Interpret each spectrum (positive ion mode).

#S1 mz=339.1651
	201.0752   134
	177.0755   56 <C7H13O5+ (loss of C7H14O4)>
	159.0650   869 <C7H11O4+ (loss of C7H16O5)>
	157.0494   999 <C7H9O4+ (loss of C7H18O5)>
	143.0700   109 <C7H11O3+ (loss of C7H16O6)>
	143.0339   250 <C6H7O4+ (loss of C8H20O5)>
	129.0545   188 <C6H9O3+>
	117.0904   69 <C6H13O2+>
	117.0544   41 <C5H9O3+>
	115.0387   397 <C5H7O3+>
	107.0701   45 <C4H11O3+>
	99.0070   121 <C4H3O3+>
	89.0593   189 <C4H9O2+>
	87.0436   56 <C4H7O2+>
	71.0126   147 <C3H3O2+>
	59.0488   253 <C3H7O+>
Identity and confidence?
C14H27O9+; most likely C14H26O9 as [M+H]+. No structure assigned. This ion alone may not settle the call. RT = 302 s

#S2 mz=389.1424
	389.1415   999 <precursor>
	331.7002   11
	329.1203   185 <C13H22NaO8+ (loss of C2H4O2)>
	307.0876   10
	302.2819   10
	227.1739   24
	223.0568   10 <C9H12NaO5+ (loss of C6H14O5)>
	148.0593   10
	137.0516   10
	131.0851   9 <C10H11+>
	130.0491   9
	127.0954   10
	117.0535   20
	89.0646   11
	86.0961   11
	72.9271   11
	66.9781   9 <CNaO2+>
What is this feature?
Best ion formula, uncertain: C15H26NaO10+. This ion alone may not settle the call. RT = 357 s

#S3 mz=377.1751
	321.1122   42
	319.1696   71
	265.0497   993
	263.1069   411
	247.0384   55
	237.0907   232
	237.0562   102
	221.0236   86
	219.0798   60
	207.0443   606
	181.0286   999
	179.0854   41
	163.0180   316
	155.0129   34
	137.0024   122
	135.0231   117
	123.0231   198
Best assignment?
Candidate ion formulas, none certain: C24H25O4+ (88% of fragment height). Under C24H25O4+: fragment formulas: 321.1122 C20H17O4+, 319.1696 C22H23O2+, 265.0497 C16H9O4+, 263.1069 C18H15O2+, 237.0907 C16H13O2+, 219.0798 C16H11O+, 179.0854 C14H11+. RT = 440 s

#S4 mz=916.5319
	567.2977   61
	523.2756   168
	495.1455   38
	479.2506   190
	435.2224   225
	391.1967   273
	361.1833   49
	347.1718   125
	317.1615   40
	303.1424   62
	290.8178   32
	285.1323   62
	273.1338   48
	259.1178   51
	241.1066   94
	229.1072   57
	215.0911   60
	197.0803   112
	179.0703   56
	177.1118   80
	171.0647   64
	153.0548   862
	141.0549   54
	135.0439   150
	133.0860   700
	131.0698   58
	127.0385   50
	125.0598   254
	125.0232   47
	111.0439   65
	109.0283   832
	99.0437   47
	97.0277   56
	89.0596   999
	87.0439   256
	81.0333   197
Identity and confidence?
Small ions: 153.0548 C8H9O3+, 141.0549 C7H9O3+, 133.0860 C6H13O3+, 131.0698 C6H11O3+, 125.0598 C7H9O2+, 111.0439 C6H7O2+, 109.0283 C6H5O2+, 89.0596 C4H9O2+, 87.0439 C4H7O2+, 81.0333 C5H5O+. Possible markers: 133.0860 (polyethylene glycol unit), 89.0596 (polyethylene glycol unit). RT = 469 s

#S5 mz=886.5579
	776.0715   33
	743.0362   37
	734.9659   32
	699.3085   34
	679.1779   32
	441.9446   33
	336.1386   32
	330.3993   32
	286.2584   36
	221.0862   34
	177.1109   102
	145.0852   55 <C7H13O3+>
	133.0860   815 <C6H13O3+>
	131.0693   58 <C6H11O3+>
	115.0871   30
	107.0700   56 <C4H11O3+>
	101.0591   79 <C5H9O2+>
	89.0596   999 <C4H9O2+>
	87.0439   222 <C4H7O2+>
	77.0989   34
Identity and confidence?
Best ion formula, uncertain: C39H84NO20+. RT = 485 s.
Structure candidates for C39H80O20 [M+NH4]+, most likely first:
  COCCOCCOCCOCCOCCOCCOCCOCCOCCOCCOCCOCCOCCOCCOCCOCCOCCOCCOCCO (0.46)
  not listed (0.54)

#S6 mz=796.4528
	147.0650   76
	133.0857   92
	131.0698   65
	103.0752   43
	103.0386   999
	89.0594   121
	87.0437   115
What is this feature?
Small ions: 147.0650 C6H11O4+, 133.0857 C6H13O3+, 131.0698 C6H11O3+, 103.0386 C4H7O3+, 89.0594 C4H9O2+, 87.0437 C4H7O2+. RT = 504 s

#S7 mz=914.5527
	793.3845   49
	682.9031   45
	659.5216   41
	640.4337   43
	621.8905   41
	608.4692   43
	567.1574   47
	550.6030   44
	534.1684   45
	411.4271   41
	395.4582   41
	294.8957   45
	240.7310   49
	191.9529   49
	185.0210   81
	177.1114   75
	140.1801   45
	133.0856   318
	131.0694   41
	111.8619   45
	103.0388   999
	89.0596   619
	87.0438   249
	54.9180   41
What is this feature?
Small ions: 133.0856 C6H13O3+, 103.0388 C4H7O3+, 89.0596 C4H9O2+, 87.0438 C4H7O2+. Possible markers: 133.0856 (polyethylene glycol unit), 89.0596 (polyethylene glycol unit). RT = 535 s

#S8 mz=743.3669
	743.3663   999 <precursor>
	686.3640   104
	685.3611   403 <C29H58NaO16+ (loss of C2H2O2)>
	206.4810   25
What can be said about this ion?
C31H60NaO18+; most likely C31H60O18 as [M+Na]+. No structure assigned. Likely class: Carboxylic acids and derivatives. This ion alone may not settle the call. RT = 548 s

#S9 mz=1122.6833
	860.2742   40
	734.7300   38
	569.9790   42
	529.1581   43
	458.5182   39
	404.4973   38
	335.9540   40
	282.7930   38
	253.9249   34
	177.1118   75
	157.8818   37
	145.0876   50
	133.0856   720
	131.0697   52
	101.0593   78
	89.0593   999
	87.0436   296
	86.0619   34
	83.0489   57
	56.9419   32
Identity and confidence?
Small ions: 133.0856 C6H13O3+, 131.0697 C6H11O3+, 101.0593 C5H9O2+, 89.0593 C4H9O2+, 87.0436 C4H7O2+, 83.0489 C5H7O+. Possible markers: 133.0856 (polyethylene glycol unit), 89.0593 (polyethylene glycol unit). RT = 553 s

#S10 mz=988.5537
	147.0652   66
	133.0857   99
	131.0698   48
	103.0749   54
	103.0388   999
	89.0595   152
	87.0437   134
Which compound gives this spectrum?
Small ions: 147.0652 C6H11O4+, 133.0857 C6H13O3+, 103.0749 C5H11O2+, 103.0388 C4H7O3+, 89.0595 C4H9O2+, 87.0437 C4H7O2+. Possible markers: 89.0595 (polyethylene glycol unit). RT = 567 s

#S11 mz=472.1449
	436.2786   30
	379.1033   36
	355.0990   68
	295.0812   451 <C14H15O7+ (loss of C6H11NO5)>
	269.0657   129 <C12H13O7+>
	257.1003   40
	255.0838   116
	237.0752   40 <C12H13O5+>
	223.1207   38
	193.0495   999 <C10H9O4+>
	149.0233   339 <C8H5O3+>
	143.0338   192 <C6H7O4+>
Annotation?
Best ion formula, uncertain: C20H26NO12+. RT = 622 s

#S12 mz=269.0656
	266.8934   80
	251.1058   99
	240.9300   65
	233.8598   72
	227.1433   71
	227.1056   106
	223.1472   111
	223.1111   107
	213.1273   118
	209.1322   77
	193.0488   258 <C10H9O4+ (loss of C2H4O3)>
	181.7972   65
	173.0586   68
	171.1183   76
	163.0761   66 <C10H11O2+ (loss of C2H2O5)>
	159.1166   75
	151.9000   73
	151.0750   110 <C9H11O2+ (loss of C3H2O5)>
	149.0233   999 <C8H5O3+ (loss of C4H8O4)>
	145.1012   70
	131.0861   78
	119.0844   71
	118.1330   70
	90.1168   72
	66.0839   62
	65.9263   70
Annotation?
Best ion formula, uncertain: C12H13O7+. RT = 629 s

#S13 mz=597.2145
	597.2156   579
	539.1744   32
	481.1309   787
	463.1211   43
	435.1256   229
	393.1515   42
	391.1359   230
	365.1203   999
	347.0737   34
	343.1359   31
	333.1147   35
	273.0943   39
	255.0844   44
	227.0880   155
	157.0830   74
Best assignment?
Unknown. RT = 632 s

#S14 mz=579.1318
	579.1321   746 <precursor>
	522.1296   91
	521.1266   999 <C22H26NaO13+ (loss of C2H2O2)>
	507.2755   80
	477.1020   141 <C22H21O12+ (loss of C2H7NaO3)>
	463.1235   84 <C22H23O11+ (loss of C2H5NaO4)>
	447.2950   53
	419.0987   54
	379.0997   125 <C16H20NaO9+>
	361.0885   31
	311.0738   96 <C12H16NaO8+>
	241.0320   214 <C8H10NaO7+>
	193.0494   37
	143.0311   37
What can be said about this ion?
Best ion formula, uncertain: C24H28NaO15+. RT = 641 s

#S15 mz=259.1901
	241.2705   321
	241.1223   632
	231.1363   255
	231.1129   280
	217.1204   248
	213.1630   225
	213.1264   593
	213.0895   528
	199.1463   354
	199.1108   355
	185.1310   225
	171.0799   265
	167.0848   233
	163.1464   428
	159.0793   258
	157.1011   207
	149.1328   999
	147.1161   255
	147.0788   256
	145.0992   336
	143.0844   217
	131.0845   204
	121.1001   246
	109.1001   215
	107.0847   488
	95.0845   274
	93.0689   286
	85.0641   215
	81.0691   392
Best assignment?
Best ion formula, uncertain: C14H27O4+. RT = 690 s

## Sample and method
Source given for the study: environmental samples
Acquired on: Q Exactive
Preparation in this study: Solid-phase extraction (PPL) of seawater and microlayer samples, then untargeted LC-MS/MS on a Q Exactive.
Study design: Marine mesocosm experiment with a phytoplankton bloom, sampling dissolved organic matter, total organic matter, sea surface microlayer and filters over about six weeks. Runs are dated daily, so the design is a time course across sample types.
Material: filter
Setting: seaspray mesocosm
Extract: solid-phase extraction (PPL)
Study: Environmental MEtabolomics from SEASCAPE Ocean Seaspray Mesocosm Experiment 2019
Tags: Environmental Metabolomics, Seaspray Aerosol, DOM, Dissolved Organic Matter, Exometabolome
